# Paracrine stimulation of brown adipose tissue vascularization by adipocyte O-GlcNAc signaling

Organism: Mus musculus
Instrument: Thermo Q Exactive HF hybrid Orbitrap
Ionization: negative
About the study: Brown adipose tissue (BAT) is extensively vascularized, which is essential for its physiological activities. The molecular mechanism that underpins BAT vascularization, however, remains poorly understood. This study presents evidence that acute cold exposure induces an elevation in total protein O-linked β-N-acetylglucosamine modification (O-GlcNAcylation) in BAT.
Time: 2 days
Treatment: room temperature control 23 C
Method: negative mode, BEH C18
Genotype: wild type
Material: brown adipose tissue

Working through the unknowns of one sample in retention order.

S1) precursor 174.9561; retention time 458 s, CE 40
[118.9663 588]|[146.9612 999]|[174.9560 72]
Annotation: Reads as inorganic or metal-containing ion. This scan alone may not settle the call.

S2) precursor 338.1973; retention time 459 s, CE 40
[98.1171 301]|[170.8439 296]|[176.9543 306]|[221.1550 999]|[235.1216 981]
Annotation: Tentative composition C18H28NO5-.
Peak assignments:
235.1216 C13H17NO3-•
221.1550 C14H21O2-

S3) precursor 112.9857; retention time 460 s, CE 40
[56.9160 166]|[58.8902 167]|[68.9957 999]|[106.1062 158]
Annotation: Tentatively Trifluoroacetic acid, O=C(O)C(F)(F)F (C2HF3O2, [M-H]-). Likely class: Carboxylic acids and derivatives.
Peak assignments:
68.9957 CF3- (CO2 lost)
Possible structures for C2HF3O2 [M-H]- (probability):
Trifluoroacetic acid, O=C(O)C(F)(F)F 0.60
2,2-difluoro-2-hydroxyacetyl fluoride, O=C(F)C(O)(F)F 0.11
difluoromethyl carbonofluoridate, O=C(F)OC(F)F 0.04
something else 0.25

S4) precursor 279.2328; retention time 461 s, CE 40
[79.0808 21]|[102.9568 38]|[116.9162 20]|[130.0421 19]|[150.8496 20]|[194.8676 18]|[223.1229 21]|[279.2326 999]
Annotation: Tentative composition C18H31O2-.

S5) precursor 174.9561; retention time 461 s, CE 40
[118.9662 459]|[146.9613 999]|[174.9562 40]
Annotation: Reads as inorganic or metal-containing ion.

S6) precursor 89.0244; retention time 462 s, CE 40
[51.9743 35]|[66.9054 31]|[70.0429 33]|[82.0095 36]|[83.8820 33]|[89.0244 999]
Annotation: Tentative composition C3H5O3-.

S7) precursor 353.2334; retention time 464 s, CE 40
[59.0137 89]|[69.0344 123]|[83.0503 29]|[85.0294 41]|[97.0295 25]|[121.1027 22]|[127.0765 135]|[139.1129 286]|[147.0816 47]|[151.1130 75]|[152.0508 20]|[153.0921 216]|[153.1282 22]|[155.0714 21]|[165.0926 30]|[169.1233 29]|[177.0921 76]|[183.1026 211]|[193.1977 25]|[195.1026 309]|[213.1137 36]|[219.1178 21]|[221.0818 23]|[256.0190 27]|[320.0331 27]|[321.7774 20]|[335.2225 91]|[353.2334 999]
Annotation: Probably FA 20:3;O3, C20H34O5, as [M-H]-.
Peak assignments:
353.2334 C20H33O5- (precursor)
335.2225 C20H31O4- (H2O lost)
213.1137 C11H17O4-
195.1026 C11H15O3-
183.1026 C10H15O3-
177.0921 C11H13O2-
169.1233 C10H17O2-
165.0926 C10H13O2-
155.0714 C8H11O3-
153.1282 C10H17O-
153.0921 C9H13O2-
151.1130 C10H15O-
147.0816 C10H11O-
139.1129 C9H15O-
127.0765 C7H11O2-
121.1027 C9H13-
97.0295 C5H5O2-
85.0294 C4H5O2-
83.0503 C5H7O-
69.0344 C4H5O-
59.0137 C2H3O2-

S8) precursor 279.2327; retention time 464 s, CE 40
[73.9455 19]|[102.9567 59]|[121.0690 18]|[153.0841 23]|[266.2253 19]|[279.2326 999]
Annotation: Tentative composition C18H31O2-.

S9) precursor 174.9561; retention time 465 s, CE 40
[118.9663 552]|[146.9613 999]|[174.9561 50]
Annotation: Reads as inorganic or metal-containing ion.

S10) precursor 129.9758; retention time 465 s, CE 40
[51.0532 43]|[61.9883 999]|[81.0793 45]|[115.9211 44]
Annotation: Reads as inorganic or metal-containing ion. This scan alone may not settle the call.

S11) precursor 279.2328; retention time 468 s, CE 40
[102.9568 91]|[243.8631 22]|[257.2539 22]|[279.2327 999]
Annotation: Tentative composition C18H31O2-.

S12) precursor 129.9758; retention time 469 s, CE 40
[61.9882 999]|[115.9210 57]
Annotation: Reads as inorganic or metal-containing ion. This scan alone may not settle the call.

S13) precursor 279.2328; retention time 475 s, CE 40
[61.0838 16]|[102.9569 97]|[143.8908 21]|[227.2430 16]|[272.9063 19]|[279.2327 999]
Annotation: Tentative composition C18H31O2-.

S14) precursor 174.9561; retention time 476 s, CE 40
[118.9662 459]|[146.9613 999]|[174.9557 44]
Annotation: Probably not a sample metabolite as such: calcium adduct ion, CaC3H3O6-. This scan alone may not settle the call.

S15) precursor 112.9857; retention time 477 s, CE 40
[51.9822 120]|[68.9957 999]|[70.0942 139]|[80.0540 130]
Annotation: Tentatively Trifluoroacetic acid, O=C(O)C(F)(F)F (C2HF3O2, [M-H]-). Likely class: Carboxylic acids and derivatives.
Peak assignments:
68.9957 CF3- (CO2 lost)
Possible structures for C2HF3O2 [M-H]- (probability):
Trifluoroacetic acid, O=C(O)C(F)(F)F 0.60
2,2-difluoro-2-hydroxyacetyl fluoride, O=C(F)C(O)(F)F 0.12
difluoromethyl carbonofluoridate, O=C(F)OC(F)F 0.05
something else 0.23

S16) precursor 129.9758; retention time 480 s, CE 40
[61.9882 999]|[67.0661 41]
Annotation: Reads as inorganic or metal-containing ion. This scan alone may not settle the call.
